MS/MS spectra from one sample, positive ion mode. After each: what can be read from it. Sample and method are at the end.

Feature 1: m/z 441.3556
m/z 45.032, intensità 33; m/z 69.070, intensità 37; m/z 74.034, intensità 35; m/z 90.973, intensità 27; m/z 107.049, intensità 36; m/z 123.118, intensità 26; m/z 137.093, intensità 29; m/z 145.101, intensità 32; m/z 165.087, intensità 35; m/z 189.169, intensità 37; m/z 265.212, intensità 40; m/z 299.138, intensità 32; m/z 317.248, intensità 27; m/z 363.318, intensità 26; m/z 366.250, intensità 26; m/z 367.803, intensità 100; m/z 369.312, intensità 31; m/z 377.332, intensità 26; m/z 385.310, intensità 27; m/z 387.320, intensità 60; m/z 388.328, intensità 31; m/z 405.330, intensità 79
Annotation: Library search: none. No confident formula. By mass alone: 145.101 C11H13+, 123.118 C9H15+, 69.070 C5H9+, 45.032 C2H5O+. RT = 669 s

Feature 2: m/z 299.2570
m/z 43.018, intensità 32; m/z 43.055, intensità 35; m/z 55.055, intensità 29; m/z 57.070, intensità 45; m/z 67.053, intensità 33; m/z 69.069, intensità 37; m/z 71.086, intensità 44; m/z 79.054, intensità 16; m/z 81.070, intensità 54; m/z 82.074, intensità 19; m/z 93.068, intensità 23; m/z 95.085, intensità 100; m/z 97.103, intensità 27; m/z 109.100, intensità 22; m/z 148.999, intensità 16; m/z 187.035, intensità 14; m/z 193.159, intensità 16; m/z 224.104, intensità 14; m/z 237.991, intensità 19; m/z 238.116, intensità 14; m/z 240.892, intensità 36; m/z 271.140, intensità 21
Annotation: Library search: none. No confident formula. By mass alone: 95.085 C7H11+, 81.070 C6H9+, 71.086 C5H11+, 69.069 C5H9+, 57.070 C4H9+, 55.055 C4H7+, 43.055 C3H7+, 43.018 C2H3O+. RT = 671 s

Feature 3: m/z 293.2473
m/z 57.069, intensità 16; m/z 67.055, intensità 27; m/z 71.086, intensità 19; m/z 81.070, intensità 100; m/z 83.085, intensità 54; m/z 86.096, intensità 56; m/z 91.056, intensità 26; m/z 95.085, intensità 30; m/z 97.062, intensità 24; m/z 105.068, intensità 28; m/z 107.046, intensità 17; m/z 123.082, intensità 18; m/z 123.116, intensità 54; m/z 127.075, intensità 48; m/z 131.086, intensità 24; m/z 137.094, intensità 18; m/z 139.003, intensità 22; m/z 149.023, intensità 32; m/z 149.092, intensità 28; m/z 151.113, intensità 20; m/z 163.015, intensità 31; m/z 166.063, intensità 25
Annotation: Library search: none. No confident formula. By mass alone: 95.085 C7H11+, 86.096 C5H12N+, 83.085 C6H11+, 81.070 C6H9+, 71.086 C5H11+, 67.055 C5H7+, 57.069 C4H9+. Possible markers: 86.096 (leucine or isoleucine immonium). RT = 672 s

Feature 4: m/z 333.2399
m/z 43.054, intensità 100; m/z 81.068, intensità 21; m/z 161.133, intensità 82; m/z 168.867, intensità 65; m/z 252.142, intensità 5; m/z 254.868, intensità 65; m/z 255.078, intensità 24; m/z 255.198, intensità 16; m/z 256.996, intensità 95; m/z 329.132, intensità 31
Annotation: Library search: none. No confident formula. By mass alone: 43.054 C3H7+. RT = 673 s

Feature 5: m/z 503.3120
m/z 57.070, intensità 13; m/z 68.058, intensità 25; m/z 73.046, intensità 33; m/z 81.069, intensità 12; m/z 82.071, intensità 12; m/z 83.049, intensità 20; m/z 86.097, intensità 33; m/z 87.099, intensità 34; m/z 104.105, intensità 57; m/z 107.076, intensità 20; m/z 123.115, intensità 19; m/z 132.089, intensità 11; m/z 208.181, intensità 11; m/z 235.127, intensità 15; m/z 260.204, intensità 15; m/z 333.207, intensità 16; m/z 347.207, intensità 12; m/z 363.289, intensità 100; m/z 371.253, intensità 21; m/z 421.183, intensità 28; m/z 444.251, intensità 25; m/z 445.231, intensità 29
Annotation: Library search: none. No confident formula. By mass alone: 86.097 C5H12N+, 57.070 C4H9+. Possible markers: 86.097 (leucine or isoleucine immonium). RT = 673 s

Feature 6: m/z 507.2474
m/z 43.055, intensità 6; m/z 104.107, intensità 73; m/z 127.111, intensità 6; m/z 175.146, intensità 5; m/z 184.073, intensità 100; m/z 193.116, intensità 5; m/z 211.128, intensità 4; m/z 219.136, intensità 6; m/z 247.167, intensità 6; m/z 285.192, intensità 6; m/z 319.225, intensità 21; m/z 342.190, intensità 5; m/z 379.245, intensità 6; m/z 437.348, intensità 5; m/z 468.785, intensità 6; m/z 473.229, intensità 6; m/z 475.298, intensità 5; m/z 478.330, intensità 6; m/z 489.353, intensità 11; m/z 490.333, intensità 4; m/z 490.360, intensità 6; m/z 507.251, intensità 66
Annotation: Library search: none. No confident formula. By mass alone: 104.107 C5H14NO+, 43.055 C3H7+. Possible markers: 104.107 (choline). RT = 675 s

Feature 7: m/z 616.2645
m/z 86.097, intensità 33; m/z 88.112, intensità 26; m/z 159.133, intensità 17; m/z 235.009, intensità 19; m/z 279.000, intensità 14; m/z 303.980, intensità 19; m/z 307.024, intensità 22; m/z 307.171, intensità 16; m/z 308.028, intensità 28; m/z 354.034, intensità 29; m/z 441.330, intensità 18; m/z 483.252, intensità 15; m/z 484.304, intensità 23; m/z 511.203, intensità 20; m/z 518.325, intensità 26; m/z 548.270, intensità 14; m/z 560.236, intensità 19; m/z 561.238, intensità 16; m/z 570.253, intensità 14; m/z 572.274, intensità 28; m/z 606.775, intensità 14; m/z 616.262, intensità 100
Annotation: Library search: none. No confident formula. Precursor loses CO2 to 572.274. By mass alone: 88.112 C5H14N+, 86.097 C5H12N+. Possible markers: 86.097 (leucine or isoleucine immonium). RT = 677 s

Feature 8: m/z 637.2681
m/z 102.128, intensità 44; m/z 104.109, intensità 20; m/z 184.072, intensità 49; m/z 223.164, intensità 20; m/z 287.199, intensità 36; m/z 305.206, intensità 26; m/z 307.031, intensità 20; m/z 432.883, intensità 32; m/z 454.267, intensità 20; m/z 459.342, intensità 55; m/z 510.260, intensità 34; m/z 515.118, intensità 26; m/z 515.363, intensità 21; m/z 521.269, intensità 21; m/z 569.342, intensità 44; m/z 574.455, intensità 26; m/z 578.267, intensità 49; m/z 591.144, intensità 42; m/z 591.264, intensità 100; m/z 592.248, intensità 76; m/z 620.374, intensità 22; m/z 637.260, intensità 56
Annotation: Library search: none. No confident formula. Precursor loses CH3NO to 592.248, CH2O2 to 591.264. By mass alone: 102.128 C6H16N+. RT = 679 s

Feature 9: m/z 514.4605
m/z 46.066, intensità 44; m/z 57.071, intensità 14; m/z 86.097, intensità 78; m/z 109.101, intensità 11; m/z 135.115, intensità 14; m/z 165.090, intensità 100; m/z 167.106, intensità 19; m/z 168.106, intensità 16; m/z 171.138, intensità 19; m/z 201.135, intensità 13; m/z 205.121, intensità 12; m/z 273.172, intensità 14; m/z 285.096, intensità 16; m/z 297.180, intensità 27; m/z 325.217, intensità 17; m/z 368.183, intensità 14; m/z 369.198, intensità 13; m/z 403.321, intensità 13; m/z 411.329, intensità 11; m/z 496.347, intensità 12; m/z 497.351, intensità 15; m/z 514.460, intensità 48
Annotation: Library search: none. Tentative formulas, best first: C34H60NO2+, score 0.46. By mass alone: 109.101 C8H13+, 86.097 C5H12N+, 46.066 C2H8N+. Possible markers: 86.097 (leucine or isoleucine immonium). RT = 680 s

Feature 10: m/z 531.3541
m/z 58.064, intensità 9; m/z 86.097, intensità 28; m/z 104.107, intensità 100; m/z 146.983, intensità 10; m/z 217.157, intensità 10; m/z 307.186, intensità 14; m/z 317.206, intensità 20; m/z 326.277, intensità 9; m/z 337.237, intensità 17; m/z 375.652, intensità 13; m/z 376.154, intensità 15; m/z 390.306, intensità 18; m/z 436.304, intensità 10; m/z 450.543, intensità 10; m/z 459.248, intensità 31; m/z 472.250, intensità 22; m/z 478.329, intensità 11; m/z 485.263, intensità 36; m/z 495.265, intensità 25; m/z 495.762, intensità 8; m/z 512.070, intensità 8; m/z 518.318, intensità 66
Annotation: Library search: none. No confident formula. By mass alone: 104.107 C5H14NO+, 86.097 C5H12N+, 58.064 C3H8N+. Possible markers: 104.107 (choline), 86.097 (leucine or isoleucine immonium). RT = 681 s

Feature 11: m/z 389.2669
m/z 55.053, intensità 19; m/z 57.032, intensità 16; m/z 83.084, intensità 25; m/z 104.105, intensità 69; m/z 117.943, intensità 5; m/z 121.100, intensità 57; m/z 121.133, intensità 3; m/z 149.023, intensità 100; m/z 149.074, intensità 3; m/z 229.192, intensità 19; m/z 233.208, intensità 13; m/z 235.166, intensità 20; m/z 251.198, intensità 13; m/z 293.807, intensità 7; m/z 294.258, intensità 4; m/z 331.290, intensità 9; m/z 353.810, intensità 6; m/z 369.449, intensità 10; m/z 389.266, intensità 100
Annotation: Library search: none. No confident formula. By mass alone: 55.053 C4H7+. RT = 681 s

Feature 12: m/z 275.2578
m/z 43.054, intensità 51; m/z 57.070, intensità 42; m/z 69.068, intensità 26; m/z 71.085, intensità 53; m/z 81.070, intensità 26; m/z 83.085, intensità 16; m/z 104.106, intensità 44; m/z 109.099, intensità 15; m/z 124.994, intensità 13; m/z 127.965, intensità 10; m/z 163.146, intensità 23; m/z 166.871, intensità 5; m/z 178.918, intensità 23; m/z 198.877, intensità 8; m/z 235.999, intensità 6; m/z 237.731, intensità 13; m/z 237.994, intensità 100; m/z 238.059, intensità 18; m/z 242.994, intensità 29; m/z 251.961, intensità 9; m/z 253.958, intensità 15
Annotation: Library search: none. No confident formula. By mass alone: 71.085 C5H11+, 57.070 C4H9+, 43.054 C3H7+. RT = 683 s

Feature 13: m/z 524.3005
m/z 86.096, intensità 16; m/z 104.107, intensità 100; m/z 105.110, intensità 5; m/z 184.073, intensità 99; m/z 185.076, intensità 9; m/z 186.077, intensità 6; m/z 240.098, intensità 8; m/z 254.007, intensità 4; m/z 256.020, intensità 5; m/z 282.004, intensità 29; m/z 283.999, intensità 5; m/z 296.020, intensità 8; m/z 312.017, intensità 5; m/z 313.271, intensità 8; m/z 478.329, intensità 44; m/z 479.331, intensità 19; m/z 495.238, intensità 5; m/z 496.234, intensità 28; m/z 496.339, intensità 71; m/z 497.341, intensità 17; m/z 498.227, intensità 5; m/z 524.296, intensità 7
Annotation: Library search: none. No confident formula. By mass alone: 104.107 C5H14NO+, 86.096 C5H12N+. Possible markers: 104.107 (choline). RT = 684 s

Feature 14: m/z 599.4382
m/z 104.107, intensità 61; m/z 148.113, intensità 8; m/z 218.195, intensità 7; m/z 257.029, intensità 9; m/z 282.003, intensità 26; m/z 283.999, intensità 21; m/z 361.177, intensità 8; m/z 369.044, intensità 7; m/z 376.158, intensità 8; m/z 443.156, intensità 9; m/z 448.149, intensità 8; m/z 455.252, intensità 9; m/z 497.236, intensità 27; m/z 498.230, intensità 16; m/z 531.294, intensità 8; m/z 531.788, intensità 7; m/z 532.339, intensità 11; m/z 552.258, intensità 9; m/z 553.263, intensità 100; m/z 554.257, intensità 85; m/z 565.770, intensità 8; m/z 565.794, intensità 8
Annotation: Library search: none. No confident formula. By mass alone: 148.113 C10H14N+, 104.107 C5H14NO+. Possible markers: 104.107 (choline). RT = 686 s

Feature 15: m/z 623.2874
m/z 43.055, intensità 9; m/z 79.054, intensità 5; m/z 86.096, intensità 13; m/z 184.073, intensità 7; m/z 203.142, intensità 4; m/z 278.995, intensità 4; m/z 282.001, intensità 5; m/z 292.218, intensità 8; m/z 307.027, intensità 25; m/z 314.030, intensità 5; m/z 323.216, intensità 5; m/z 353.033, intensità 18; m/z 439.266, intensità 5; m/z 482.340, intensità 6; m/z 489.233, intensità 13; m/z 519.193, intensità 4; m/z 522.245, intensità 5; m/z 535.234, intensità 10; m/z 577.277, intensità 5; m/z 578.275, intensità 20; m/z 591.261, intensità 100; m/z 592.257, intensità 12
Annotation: Best ion formula, uncertain: C36H39N4O6+. RT = 687 s.
Fragment ions: 591.261: C35H35N4O5+ (loss of CH4O); 577.277: C35H37N4O4+ (loss of CH2O2); 535.234: C32H31N4O4+ (loss of C4H8O2); 203.142: C14H19O+; 86.096: C5H12N+; 79.054: C6H7+; 43.055: C3H7+
Structure candidates for C36H38N4O6 [M+H]+, most likely first: C=Cc1c2[nH]c(c1C)C=C1NC(=C3c4[nH]c(c(C)c4C(=O)C3C(=O)OC)C=c3[nH]c(c(C=O)c3CC)=C2)C(CCC(=O)OC)C1C: 9%; COC(=O)CCC1=C(C)C2=NC1=CC1=NC(=CC3=NC(=Cc4[nH]c(c(=C(C)O)c4C)=C2)C(C(C)=O)=C3C)C(C)=C1CCC(=O)OC: 8%; C=Cc1c2[nH]c(c1C)C=C1NC(C3=C(C(=O)OC)C(=O)c4c3[nH]c(c4C)C=c3[nH]c(c(C=O)c3CC)=C2)C(CCC(=O)OC)C1C: 5%; none of these: 78%

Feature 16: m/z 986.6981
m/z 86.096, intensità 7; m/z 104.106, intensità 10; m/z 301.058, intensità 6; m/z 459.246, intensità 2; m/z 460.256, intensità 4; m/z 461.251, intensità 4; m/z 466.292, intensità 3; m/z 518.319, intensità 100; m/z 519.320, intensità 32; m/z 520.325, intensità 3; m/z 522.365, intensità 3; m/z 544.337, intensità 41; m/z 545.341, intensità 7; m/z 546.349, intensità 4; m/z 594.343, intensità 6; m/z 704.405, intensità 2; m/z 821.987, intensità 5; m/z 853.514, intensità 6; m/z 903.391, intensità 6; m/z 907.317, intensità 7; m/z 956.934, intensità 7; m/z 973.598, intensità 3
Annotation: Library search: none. No confident formula. By mass alone: 104.106 C5H14NO+, 86.096 C5H12N+. RT = 688 s

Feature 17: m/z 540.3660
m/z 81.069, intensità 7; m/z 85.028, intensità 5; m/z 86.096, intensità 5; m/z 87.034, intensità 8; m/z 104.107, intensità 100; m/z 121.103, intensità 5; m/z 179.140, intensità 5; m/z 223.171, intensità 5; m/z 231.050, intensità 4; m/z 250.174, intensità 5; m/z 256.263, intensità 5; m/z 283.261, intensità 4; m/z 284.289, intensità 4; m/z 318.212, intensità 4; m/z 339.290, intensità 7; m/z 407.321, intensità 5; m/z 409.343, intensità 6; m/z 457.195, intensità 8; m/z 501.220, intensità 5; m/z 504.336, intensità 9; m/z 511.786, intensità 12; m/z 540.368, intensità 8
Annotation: Best ion formula, uncertain: C26H55NO8P+. Likely class: Glycerophospholipids. RT = 690 s.
Fragment ions: 540.368: C26H55NO8P+ (precursor); 409.343: C22H50O4P+; 339.290: C21H39O3+; 283.261: C18H35O2+; 256.263: C16H34NO+; 104.107: C5H14NO+; 86.096: C5H12N+; 85.028: C4H5O2+; 81.069: C6H9+

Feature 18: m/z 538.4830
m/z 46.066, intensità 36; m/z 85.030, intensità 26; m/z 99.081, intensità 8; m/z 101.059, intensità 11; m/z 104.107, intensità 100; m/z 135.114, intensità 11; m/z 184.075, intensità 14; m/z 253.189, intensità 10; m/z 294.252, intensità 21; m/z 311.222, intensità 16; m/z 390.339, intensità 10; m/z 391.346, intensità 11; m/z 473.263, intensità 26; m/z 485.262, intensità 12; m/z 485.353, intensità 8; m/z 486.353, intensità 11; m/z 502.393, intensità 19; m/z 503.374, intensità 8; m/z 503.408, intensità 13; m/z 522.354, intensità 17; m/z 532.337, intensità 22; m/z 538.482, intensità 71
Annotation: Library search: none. Tentative formulas, best first: C33H64NO4+, score 0.32. By mass alone: 104.107 C5H14NO+, 99.081 C6H11O+, 46.066 C2H8N+. Possible markers: 104.107 (choline). RT = 692 s

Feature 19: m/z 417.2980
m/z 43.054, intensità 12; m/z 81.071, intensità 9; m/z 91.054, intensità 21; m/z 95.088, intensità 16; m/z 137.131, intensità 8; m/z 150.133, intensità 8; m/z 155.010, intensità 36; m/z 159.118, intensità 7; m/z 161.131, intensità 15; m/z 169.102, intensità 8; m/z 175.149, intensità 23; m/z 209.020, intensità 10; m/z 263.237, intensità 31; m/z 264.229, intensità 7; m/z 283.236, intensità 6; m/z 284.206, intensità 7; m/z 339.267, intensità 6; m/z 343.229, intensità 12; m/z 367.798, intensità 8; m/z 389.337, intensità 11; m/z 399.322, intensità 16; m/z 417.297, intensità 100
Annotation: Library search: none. No confident formula. By mass alone: 91.054 C7H7+, 81.071 C6H9+, 43.054 C3H7+. Possible markers: 91.054 (benzyl or tropylium). RT = 692 s

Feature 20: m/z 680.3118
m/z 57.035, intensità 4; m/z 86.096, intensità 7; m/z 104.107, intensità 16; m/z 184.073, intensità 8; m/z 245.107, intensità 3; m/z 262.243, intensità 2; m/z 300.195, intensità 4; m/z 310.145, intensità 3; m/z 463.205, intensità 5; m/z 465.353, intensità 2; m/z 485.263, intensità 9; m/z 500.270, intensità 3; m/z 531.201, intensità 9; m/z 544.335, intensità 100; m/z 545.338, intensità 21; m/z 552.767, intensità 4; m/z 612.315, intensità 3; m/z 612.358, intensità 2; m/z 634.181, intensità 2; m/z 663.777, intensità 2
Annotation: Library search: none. No confident formula. By mass alone: 104.107 C5H14NO+, 86.096 C5H12N+. Possible markers: 104.107 (choline). RT = 694 s

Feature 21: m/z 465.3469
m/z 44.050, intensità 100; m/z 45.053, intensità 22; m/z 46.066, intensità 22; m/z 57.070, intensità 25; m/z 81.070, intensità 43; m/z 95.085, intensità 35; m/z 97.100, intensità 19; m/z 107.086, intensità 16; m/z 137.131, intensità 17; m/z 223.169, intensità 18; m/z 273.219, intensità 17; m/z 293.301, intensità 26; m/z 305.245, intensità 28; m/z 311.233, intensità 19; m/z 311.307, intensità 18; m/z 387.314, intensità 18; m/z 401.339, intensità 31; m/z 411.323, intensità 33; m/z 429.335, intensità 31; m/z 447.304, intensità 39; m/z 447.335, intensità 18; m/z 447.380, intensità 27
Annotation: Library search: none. No confident formula. Precursor loses H2O to 447.335. By mass alone: 107.086 C8H11+, 97.100 C7H13+, 81.070 C6H9+, 57.070 C4H9+, 46.066 C2H8N+, 44.050 C2H6N+. RT = 694 s

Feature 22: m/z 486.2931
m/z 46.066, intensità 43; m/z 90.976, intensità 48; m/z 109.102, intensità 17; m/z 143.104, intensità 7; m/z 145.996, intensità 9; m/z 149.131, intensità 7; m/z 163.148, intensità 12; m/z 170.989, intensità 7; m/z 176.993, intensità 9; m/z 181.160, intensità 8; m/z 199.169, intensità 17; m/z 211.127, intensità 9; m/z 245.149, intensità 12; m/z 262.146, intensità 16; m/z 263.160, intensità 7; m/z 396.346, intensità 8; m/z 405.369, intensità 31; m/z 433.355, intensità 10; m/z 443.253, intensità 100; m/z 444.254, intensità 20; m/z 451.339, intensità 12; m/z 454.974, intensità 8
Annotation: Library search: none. No confident formula. By mass alone: 163.148 C12H19+, 109.102 C8H13+, 46.066 C2H8N+. RT = 695 s

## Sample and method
Organism or sample type: Homo sapiens
Acquired on: 6545 Q-TOF LC/MS
Study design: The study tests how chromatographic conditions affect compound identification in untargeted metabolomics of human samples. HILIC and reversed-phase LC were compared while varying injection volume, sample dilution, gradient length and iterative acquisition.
Method: reversed-phase LC
Dose: 5 uL injection
Project: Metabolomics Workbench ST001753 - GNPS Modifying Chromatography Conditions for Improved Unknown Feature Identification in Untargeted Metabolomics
